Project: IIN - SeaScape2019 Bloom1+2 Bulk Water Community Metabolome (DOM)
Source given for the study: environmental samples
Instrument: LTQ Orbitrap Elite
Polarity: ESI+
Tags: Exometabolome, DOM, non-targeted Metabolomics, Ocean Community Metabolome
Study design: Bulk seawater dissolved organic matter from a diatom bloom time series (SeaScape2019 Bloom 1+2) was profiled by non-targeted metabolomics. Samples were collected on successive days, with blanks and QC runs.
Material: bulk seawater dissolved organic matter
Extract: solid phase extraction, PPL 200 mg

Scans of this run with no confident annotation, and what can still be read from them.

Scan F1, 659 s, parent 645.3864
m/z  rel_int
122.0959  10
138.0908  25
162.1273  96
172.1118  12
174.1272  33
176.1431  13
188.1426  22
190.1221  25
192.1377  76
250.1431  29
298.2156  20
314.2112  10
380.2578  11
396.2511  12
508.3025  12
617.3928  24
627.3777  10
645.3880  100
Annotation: Losses from the precursor: H2O to 627.3777, CO to 617.3928. Tentative formulas, best first: C39H53N2O6+ (score 0.67, explains 96%). The first would be C39H52N2O6 as [M+H]+. Under C39H53N2O6+: fragment formulas: 627.3777 C39H51N2O5+, 617.3928 C38H53N2O5+, 396.2511 C25H34NO3+, 380.2578 C25H34NO2+, 314.2112 C20H28NO2+, 298.2156 C20H28NO+, 250.1431 C14H20NO3+, 192.1377 C12H18NO+, 190.1221 C12H16NO+, 188.1426 C13H18N+, 176.1431 C12H18N+, 174.1272 C12H16N+, 172.1118 C12H14N+, 162.1273 C11H16N+, 138.0908 C8H12NO+, 122.0959 C8H12N+.

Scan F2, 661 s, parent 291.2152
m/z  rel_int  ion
57.0332  76  C3H5O+
59.0488  100  C3H7O+
81.0694  23  C6H9+
97.0644  10  C6H9O+
99.0800  37  C6H11O+
101.0958  15  C6H13O+
115.0750  54  C6H11O2+
117.0906  48  C6H13O2+
157.1220  47  C9H17O2+
175.1324  6  C9H19O3+
231.1001  6
231.1376  6
233.1543  10
245.1158  8
245.1525  11
273.1078  5
273.1485  13
273.1845  22
Annotation: Tentatively C=CCOCC(C)OCC(C)OCC(C)OCC(C)O or a related isomer (C15H30O5, [M+H]+).
Possible structures for C15H30O5 [M+H]+ (probability): C=CCOCC(C)OCC(C)OCC(C)OCC(C)O 40%; 2-[2-[2-(2-prop-2-enoxypropoxy)propoxy]propoxy]propan-1-ol, C=CCOC(C)COC(C)COC(C)COC(C)CO 18%; something else 42%

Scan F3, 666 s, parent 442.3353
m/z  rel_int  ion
57.0332  4
59.0488  71  C3H7O+
99.0802  5  C6H11O+
101.0955  2
115.0750  6  C6H11O2+
117.0907  100  C6H13O2+
135.1010  4  C6H15O3+
175.1326  27  C9H19O3+
233.1743  8  C12H25O4+
251.1860  2
Annotation: Likely PPG (7), CC(O)COC(C)COC(C)COC(C)COC(C)COC(C)COC(C)CO (C21H44O8, [M+NH4]+).
Possible structures for C21H44O8 [M+NH4]+ (probability): PPG (7), CC(O)COC(C)COC(C)COC(C)COC(C)COC(C)COC(C)CO 86%; CC(O)COCC(C)OCC(C)OCC(C)OCC(C)OCC(C)OCC(C)O 3%; something else 11%

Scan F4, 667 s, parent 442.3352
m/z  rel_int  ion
57.0332  4  C3H5O+
59.0488  74  C3H7O+
99.0799  5  C6H11O+
101.0957  2
115.0750  8  C6H11O2+
117.0907  100  C6H13O2+
135.1015  5  C6H15O3+
175.1325  26  C9H19O3+
233.1740  7  C12H25O4+
251.1861  2
Annotation: Likely PPG (7), CC(O)COC(C)COC(C)COC(C)COC(C)COC(C)COC(C)CO (C21H44O8, [M+NH4]+). Likely class: Organooxygen compounds.
Possible structures for C21H44O8 [M+NH4]+ (probability): PPG (7), CC(O)COC(C)COC(C)COC(C)COC(C)COC(C)COC(C)CO 86%; CC(O)COCC(C)OCC(C)OCC(C)OCC(C)OCC(C)OCC(C)O 3%; something else 11%

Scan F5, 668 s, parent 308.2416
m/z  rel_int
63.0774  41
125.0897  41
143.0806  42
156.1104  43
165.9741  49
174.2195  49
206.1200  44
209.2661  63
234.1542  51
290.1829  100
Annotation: Ion formula probably C15H34NO5+. Another ion of the same compound would help confirm this.

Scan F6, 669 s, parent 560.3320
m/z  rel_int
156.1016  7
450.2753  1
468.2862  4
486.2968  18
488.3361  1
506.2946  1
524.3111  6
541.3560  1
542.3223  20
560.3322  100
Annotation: Losses from the precursor: H2O to 542.3223, 2 H2O to 524.3111. Tentative formulas, best first: C28H51NO8P+ (score 0.76, explains 86%); C33H47NNaO5+ (score 0.20, explains 90%). The first would be C28H50NO8P as [M+H]+. Under C28H51NO8P+: peaks explained: 542.3223 C28H49NO7P+, 524.3111 C28H47NO6P+, 486.2968 C25H45NO6P+, 468.2862 C25H43NO5P+, 450.2753 C25H41NO4P+, 156.1016 C8H14NO2+.

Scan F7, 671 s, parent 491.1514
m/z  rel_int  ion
129.0519  2
149.0231  51  C8H5O3+
193.0493  100  C10H9O4+
227.0523  30
255.0859  7  C12H15O6+
281.1015  98  C14H17O6+
325.1255  9
341.0651  27  C18H13O7+
359.0758  8  C18H15O8+
375.1404  2
385.0912  41  C20H17O8+
403.0999  3
429.1172  60  C22H21O9+ (loss of C2H6O2)
473.1433  48  C24H25O10+ (loss of H2O)
491.1511  68  C24H27O11+ (precursor)
Annotation: Tentatively O=C(OCCO)c1ccc(C(=O)OCCOC(=O)c2ccc(C(=O)OCCOCCO)cc2)cc1 or a related isomer (C24H26O11, [M+H]+). Likely class: Carboxylic acids and derivatives.
Possible structures for C24H26O11 [M+H]+ (probability): O=C(OCCO)c1ccc(C(=O)OCCOC(=O)c2ccc(C(=O)OCCOCCO)cc2)cc1 24%; something else 76%

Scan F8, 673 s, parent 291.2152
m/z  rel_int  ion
57.0332  100  C3H5O+
59.0488  27  C3H7O+
81.0695  20  C6H9+
97.0643  9  C6H9O+
99.0801  46  C6H11O+
101.0958  4
115.0750  58  C6H11O2+
117.0905  17  C6H13O2+
157.1220  73  C9H17O2+
Annotation: Tentatively C=CCOCC(C)OCC(C)OCC(C)OCC(C)O or a related isomer (C15H30O5, [M+H]+).
Possible structures for C15H30O5 [M+H]+ (probability): C=CCOCC(C)OCC(C)OCC(C)OCC(C)O 40%; 2-[2-[2-(2-prop-2-enoxypropoxy)propoxy]propoxy]propan-1-ol, C=CCOC(C)COC(C)COC(C)COC(C)CO 18%; something else 42%

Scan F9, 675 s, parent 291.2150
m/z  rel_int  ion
57.0332  100  C3H5O+
59.0488  34  C3H7O+
81.0695  21  C6H9+
97.0644  11  C6H9O+
99.0801  44  C6H11O+
101.0962  4
115.0750  59  C6H11O2+
117.0906  13  C6H13O2+
135.1020  2
157.1220  70  C9H17O2+
175.1338  3
Annotation: Tentatively C=CCOCC(C)OCC(C)OCC(C)OCC(C)O or a related isomer (C15H30O5, [M+H]+).
Possible structures for C15H30O5 [M+H]+ (probability): C=CCOCC(C)OCC(C)OCC(C)OCC(C)O 40%; 2-[2-[2-(2-prop-2-enoxypropoxy)propoxy]propoxy]propan-1-ol, C=CCOC(C)COC(C)COC(C)COC(C)CO 18%; something else 42%

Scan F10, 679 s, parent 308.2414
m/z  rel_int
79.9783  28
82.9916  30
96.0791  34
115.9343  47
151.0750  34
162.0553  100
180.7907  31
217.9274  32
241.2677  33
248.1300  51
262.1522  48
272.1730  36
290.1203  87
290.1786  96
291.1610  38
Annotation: Ion formula probably C15H34NO5+. Another ion of the same compound would help confirm this.

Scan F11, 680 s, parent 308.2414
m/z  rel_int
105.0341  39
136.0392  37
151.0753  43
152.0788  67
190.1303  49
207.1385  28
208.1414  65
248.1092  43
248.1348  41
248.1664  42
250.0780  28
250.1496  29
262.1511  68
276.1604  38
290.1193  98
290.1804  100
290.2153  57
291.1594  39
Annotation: Ion formula probably C15H34NO5+. Another ion of the same compound would help confirm this.

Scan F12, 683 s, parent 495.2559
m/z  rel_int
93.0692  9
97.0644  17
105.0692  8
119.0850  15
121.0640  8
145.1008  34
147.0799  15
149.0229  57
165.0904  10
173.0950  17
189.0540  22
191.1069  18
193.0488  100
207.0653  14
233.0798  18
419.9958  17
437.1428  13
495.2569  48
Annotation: Fragments with one fitting formula: 173.0950 C12H13O+, 165.0904 C10H13O2+, 145.1008 C11H13+, 121.0640 C8H9O+, 119.0850 C9H11+, 105.0692 C8H9+, 97.0644 C6H9O+, 93.0692 C7H9+.

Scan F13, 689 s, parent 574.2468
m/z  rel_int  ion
59.0492  10  C3H7O+
89.0593  17  C4H9O2+
117.0546  9  C5H9O3+
117.0912  7  C6H13O2+
131.0699  18  C6H11O3+
133.0858  13  C6H13O3+
147.1042  7
149.0235  7  C8H5O3+
169.0861  8  C9H13O3+
184.0738  8
193.0486  35  C10H9O4+
233.0817  7
245.1022  6
251.0907  7  C13H15O5+
255.0866  9
295.1170  100  C15H19O6+
309.0967  22  C15H17O7+
574.2512  21  C26H40NO13+ (precursor)
Annotation: Likely formula C26H36O13 ([M+NH4]+, ion C26H40NO13+).

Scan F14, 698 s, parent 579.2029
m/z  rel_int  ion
129.0519  3  C4H10NaO3+
149.0230  6  C8H5O3+
193.0494  9  C10H9O4+
227.0522  68  C8H12NaO6+
255.0865  3
277.0667  2
281.1015  67  C14H17O6+
325.1251  29  C14H22NaO7+
341.0655  4
359.0759  4
375.1406  25  C18H24NaO7+
385.0908  19
429.1171  32
463.1218  4
473.1431  39  C24H25O10+
517.1669  8  C24H30NaO11+ (loss of C2H6O2)
542.3836  2
579.2039  100  C26H36NaO13+ (precursor)
Annotation: Ion formula probably C26H36NaO13+. A better scan would help confirm this.

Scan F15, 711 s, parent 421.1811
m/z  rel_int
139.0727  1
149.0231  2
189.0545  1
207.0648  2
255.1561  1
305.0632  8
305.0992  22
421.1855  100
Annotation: Unknown.

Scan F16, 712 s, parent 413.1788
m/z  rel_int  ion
59.0489  5  C3H7O+
131.0701  5  C6H11O3+
149.0231  37  C8H5O3+
167.0339  2
189.0542  5  C11H9O3+
207.0649  100  C11H11O4+
265.1066  7  C14H17O5+
297.0966  11  C14H17O7+
323.1481  5  C17H23O6+ (loss of C3H6O3)
337.1277  72  C17H21O7+ (loss of C3H8O2)
Annotation: Likely formula C20H28O9 ([M+H]+, ion C20H29O9+). Likely class: Benzene and substituted derivatives.

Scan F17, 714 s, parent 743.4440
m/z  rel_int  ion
212.1641  4  C12H22NO2+
405.2742  3  C23H37N2O4+
671.4005  2
689.4181  3
707.4249  8  C41H59N2O8+ (loss of 2 H2O)
725.4349  28  C41H61N2O9+ (loss of H2O)
726.4414  5  C41H62N2O9+•
743.4465  100  C41H63N2O10+ (precursor)
Annotation: Ion formula probably C41H63N2O10+.

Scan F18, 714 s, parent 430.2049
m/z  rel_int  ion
93.0696  15  C7H9+
96.0803  6
112.0752  24
117.0542  64  C5H9O3+
131.0698  10  C6H11O3+
145.0859  7  C7H13O3+
149.0230  19  C8H5O3+
163.0385  41  C9H7O3+
193.0491  88  C10H9O4+
207.0649  37  C11H11O4+
283.0805  100  C13H15O7+
297.0962  8  C14H17O7+
309.0959  15
323.1124  50
323.1477  10  C17H23O6+
360.0799  8
386.0952  19
412.2112  10
Annotation: Ion formula probably C20H32NO9+.

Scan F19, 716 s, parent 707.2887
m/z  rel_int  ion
122.0720  7
131.0713  7
133.8642  5
156.1015  27  C8H14NO2+
167.0930  7  C7H11N4O+
241.1344  8
267.1118  32  C16H15N2O2+
285.1230  100  C16H17N2O3+
287.1298  6
339.0991  11  C21H13N3O2+•
399.1184  29  C20H19N2O7+
438.2067  11  C17H32N3O10+
Annotation: Ion formula probably C36H43N4O11+.

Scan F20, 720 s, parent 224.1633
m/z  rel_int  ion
164.1065  3  C10H14NO+ (loss of C3H8O)
206.1534  34  C13H20NO+ (loss of H2O)
224.1638  100  C13H22NO2+ (precursor)
Annotation: Likely formula C13H21NO2 ([M+H]+, ion C13H22NO2+).

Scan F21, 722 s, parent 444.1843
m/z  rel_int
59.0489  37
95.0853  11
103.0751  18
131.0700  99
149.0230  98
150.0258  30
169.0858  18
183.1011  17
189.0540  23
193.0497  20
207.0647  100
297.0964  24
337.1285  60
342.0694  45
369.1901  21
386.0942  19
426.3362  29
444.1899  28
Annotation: Fragments with one fitting formula: 169.0858 C9H13O3+, 131.0700 C6H11O3+, 103.0751 C5H11O2+, 95.0853 C7H11+, 59.0489 C3H7O+.

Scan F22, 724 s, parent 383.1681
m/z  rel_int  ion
149.0229  13  C8H5O3+
167.0336  3
189.0540  16  C11H9O3+
207.0645  25  C11H11O4+
221.0793  2
249.0748  30  C13H13O5+
255.0822  2
267.0853  22  C13H15O6+
307.1166  100  C16H19O6+ (loss of C3H8O2)
351.0264  4
365.1616  3
365.2091  2
Annotation: Likely formula C19H26O8 ([M+H]+, ion C19H27O8+).

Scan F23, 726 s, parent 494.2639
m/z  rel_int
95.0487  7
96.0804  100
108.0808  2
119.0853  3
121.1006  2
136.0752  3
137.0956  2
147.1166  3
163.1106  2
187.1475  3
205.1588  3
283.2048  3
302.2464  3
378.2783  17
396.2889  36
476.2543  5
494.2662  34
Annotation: Losses from the precursor: H3PO4 to 396.2889. Fragments with one fitting formula: 96.0804 C6H10N+, 95.0487 C6H7O+.

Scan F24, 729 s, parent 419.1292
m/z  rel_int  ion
303.0832  4  C14H16NaO6+
347.1094  100  C16H20NaO7+ (loss of C3H4O2)
419.1242  26
Annotation: Likely formula C19H24O9 ([M+Na]+, ion C19H24NaO9+). Another ion of the same compound would help confirm this.

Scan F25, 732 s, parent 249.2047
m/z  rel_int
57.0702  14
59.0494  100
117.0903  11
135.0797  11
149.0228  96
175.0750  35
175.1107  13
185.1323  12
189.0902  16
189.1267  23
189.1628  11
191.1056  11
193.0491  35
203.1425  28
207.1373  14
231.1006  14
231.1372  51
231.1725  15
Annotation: Likely formula C13H28O4 ([M+H]+, ion C13H29O4+).
